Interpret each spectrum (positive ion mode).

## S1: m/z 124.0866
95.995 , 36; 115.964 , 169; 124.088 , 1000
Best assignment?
Ion formula C6H10N3+; adduct and structure open. A better scan would help confirm this. Eluted at 504 s.

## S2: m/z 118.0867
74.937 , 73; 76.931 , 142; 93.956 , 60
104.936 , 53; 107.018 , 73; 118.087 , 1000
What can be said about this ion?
Best ion formula, uncertain: C5H12NO2+. Eluted at 511 s.

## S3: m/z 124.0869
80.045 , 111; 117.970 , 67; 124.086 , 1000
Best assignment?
Best ion formula, uncertain: C6H10N3+. A better scan would help confirm this. Eluted at 514 s.

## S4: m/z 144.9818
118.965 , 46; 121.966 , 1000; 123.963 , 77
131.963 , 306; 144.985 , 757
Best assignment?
Likely inorganic or metal-containing ion. Confidence 0.80. Eluted at 528 s.

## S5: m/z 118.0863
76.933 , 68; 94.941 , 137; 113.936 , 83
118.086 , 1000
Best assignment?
Ion formula C5H12NO2+; adduct and structure open. Eluted at 543 s.

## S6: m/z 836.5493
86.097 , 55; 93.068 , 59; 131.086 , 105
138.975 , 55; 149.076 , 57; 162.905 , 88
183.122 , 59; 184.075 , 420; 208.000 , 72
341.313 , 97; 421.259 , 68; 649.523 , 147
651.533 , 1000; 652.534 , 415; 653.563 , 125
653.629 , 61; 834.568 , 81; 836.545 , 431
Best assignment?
Best ion formula, uncertain: C46H79NO10P+. Eluted at 561 s.

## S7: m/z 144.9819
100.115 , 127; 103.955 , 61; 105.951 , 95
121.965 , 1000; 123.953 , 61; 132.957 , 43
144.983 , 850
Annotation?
Best ion formula, uncertain: C2H7ClO3P+. A better scan would help confirm this. Much of the strong signal is not assigned to this ion. Eluted at 561 s.

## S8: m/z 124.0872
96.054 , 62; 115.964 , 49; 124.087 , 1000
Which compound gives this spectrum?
Best ion formula, uncertain: C6H10N3+. A better scan would help confirm this. Eluted at 568 s.

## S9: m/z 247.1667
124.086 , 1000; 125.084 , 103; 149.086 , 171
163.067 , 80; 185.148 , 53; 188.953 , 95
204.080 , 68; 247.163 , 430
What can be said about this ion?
Best ion formula, uncertain: C12H19N6+. This spectrum alone may not be enough to confirm it. Confidence 0.58. Eluted at 573 s.
Peaks:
124.086 = C6H10N3+

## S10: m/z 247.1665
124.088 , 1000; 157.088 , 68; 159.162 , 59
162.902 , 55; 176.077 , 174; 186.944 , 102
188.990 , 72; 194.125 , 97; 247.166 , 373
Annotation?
Best ion formula, uncertain: C12H19N6+. A better scan would help confirm this. Confidence 0.90. Eluted at 585 s.
Peaks:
247.166 = C12H19N6+ (precursor)
124.088 = C6H10N3+

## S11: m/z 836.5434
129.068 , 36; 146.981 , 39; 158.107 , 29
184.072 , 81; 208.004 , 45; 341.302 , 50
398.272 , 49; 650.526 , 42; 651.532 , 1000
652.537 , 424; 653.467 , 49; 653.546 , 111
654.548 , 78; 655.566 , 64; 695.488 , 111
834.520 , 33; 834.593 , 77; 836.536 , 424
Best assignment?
Ion formula C46H79NO10P+; adduct and structure open. Eluted at 593 s.

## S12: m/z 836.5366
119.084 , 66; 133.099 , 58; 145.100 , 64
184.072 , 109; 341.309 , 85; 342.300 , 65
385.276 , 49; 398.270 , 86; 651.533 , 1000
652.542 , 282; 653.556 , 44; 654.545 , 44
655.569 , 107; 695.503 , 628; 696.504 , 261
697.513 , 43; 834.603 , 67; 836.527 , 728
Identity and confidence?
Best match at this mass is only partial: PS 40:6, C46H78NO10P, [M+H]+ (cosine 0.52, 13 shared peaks). Eluted at 595 s.

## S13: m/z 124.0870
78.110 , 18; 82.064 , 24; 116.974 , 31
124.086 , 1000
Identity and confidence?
Likely formula C6H9N3 ([M+H]+, ion C6H10N3+). Eluted at 600 s.

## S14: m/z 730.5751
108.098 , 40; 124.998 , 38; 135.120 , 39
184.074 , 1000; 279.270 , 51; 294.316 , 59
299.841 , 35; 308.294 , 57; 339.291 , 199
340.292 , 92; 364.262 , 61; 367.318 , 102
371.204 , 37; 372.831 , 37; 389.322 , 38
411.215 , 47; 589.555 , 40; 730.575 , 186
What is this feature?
Best ion formula, uncertain: C41H81NO7P+. Class: Glycerophospholipids. Confidence 0.83. Eluted at 606 s.
Peaks:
730.575 = C41H81NO7P+ (precursor)
589.555 = C39H73O3+
367.318 = C23H43O3+
339.291 = C21H39O3+
308.294 = C20H38NO+
294.316 = C20H40N+
279.270 = C19H35O+
184.074 = C5H15NO4P+

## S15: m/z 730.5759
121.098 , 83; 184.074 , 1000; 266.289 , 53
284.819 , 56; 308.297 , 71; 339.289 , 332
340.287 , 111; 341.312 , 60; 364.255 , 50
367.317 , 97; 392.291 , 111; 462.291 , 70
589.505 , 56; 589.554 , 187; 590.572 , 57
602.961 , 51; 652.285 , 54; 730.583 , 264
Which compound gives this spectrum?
Best ion formula, uncertain: C41H81NO7P+. Class: Glycerophospholipids. Confidence 0.83. Eluted at 610 s.
Peaks:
730.583 = C41H81NO7P+ (precursor)
589.554 = C39H73O3+
340.287 = C20H38NO3+
339.289 = C21H39O3+
308.297 = C20H38NO+

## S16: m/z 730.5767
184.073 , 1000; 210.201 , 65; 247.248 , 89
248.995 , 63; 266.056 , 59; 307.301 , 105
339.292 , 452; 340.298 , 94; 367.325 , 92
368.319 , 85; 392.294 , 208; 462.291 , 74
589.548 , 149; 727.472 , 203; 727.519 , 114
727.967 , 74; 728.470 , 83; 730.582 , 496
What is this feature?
Best ion formula, uncertain: C41H81NO7P+. Class: Glycerophospholipids. Confidence 0.75. Eluted at 618 s.
Peaks:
730.582 = C41H81NO7P+ (precursor)
307.301 = C21H39O+
184.073 = C5H15NO4P+

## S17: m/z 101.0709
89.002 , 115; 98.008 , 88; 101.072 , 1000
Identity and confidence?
Best ion formula, uncertain: C4H9N2O+. A better scan would help confirm this. Eluted at 621 s.

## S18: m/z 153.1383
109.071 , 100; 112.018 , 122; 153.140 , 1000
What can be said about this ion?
Best ion formula, uncertain: C9H17N2+. A better scan would help confirm this. Eluted at 624 s.

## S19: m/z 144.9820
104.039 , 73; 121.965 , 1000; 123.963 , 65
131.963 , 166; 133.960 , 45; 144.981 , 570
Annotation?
Likely inorganic or metal-containing ion. Confidence 0.80. Eluted at 629 s.

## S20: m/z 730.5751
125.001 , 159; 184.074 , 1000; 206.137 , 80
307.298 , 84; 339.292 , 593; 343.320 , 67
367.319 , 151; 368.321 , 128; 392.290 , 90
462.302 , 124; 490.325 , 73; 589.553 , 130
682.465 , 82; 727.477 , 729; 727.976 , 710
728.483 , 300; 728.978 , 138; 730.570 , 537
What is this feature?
Best ion formula, uncertain: C41H81NO7P+. Class: Glycerophospholipids. Confidence 0.83. Eluted at 630 s.
Peaks:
730.570 = C41H81NO7P+ (precursor)
589.553 = C39H73O3+
462.302 = C23H45NO6P+
392.290 = C20H43NO4P+
367.319 = C23H43O3+
343.320 = C21H43O3+
307.298 = C21H39O+
206.137 = C9H20NO4+
184.074 = C5H15NO4P+
125.001 = C2H6O4P+

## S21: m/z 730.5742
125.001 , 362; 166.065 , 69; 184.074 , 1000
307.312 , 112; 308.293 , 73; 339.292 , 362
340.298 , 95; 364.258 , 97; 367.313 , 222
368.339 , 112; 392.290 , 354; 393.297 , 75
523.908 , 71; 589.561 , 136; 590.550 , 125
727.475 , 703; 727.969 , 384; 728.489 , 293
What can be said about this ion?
Best ion formula, uncertain: C41H81NO7P+. Class: Glycerophospholipids. Confidence 0.83. Eluted at 631 s.
Peaks:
590.550 = C38H72NO3+
393.297 = C24H41O4+
392.290 = C20H43NO4P+
308.293 = C20H38NO+
184.074 = C5H15NO4P+
166.065 = C12H8N+
125.001 = C2H6O4P+

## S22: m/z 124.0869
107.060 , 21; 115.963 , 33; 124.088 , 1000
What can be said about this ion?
Likely formula C6H9N3 ([M+H]+, ion C6H10N3+). Eluted at 633 s.

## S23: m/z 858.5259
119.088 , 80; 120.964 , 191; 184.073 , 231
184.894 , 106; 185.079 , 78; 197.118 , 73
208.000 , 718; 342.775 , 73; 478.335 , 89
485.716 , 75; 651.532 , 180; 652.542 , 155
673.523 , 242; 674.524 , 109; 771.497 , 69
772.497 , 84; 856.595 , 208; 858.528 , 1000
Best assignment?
A weak lead: PS 40:6, C46H78NO10P, [M+Na]+. Confidence 0.60. Eluted at 647 s.
Peaks:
858.528 = C46H78NNaO10P+ (precursor)
197.118 = C11H17O3+

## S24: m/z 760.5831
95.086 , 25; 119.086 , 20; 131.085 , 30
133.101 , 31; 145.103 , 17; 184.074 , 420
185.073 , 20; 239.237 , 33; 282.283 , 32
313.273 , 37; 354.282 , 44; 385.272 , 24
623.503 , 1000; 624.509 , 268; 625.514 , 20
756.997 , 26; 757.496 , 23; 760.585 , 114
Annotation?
Best ion formula, uncertain: C42H83NO8P+. A better scan would help confirm this. Confidence 0.61. Eluted at 655 s.
Peaks:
760.585 = C42H83NO8P+ (precursor)
354.282 = C24H36NO+
184.074 = C5H15NO4P+

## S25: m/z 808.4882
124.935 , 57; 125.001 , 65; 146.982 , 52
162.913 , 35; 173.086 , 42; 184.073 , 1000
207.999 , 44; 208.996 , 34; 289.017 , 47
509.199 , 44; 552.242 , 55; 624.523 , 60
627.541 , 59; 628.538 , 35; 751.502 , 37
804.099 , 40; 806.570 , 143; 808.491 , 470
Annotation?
A weak lead: PC 34:4;O, C42H76NO9P, [M+K]+. Confidence 0.58. Eluted at 659 s.
Peaks:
808.491 = C42H76KNO9P+ (precursor)
125.001 = C4H6KO2+

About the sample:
Species: Mus musculus
MS platform: Bruker impact HD (Q-TOF)
Preparation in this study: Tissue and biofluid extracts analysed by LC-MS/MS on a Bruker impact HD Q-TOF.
Time: embryonic day 17.5
Project: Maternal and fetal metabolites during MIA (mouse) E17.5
